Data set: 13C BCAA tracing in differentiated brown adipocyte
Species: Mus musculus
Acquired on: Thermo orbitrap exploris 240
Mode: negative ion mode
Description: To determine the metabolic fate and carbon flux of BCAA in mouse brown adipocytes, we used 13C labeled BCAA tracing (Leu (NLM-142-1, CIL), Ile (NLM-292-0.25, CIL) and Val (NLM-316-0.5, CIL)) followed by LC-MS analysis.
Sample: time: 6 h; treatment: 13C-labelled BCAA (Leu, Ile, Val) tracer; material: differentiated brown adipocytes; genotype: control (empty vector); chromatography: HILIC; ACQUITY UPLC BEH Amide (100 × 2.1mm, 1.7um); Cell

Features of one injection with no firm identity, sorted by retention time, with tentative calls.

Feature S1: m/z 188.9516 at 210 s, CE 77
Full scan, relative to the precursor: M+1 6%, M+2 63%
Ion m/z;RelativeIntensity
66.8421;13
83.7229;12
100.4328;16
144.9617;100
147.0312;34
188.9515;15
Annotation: Ion formula C7H3Cl2O2-; adduct and structure open.
Peak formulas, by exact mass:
- 144.9617 = C6H3Cl2- (CO2 lost)
- 188.9515 = C7H3Cl2O2- precursor

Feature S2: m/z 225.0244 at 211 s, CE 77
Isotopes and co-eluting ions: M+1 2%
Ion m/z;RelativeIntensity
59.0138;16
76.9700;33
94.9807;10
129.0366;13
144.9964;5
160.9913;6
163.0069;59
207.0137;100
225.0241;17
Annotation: Neutral losses: H2O to 207.0137. Fragments with one fitting formula: 59.0138 C2H3O2-.

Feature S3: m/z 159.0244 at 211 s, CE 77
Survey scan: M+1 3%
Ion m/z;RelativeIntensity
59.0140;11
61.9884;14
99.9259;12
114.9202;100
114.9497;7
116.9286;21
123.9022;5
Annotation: Likely inorganic or metal-containing ion.
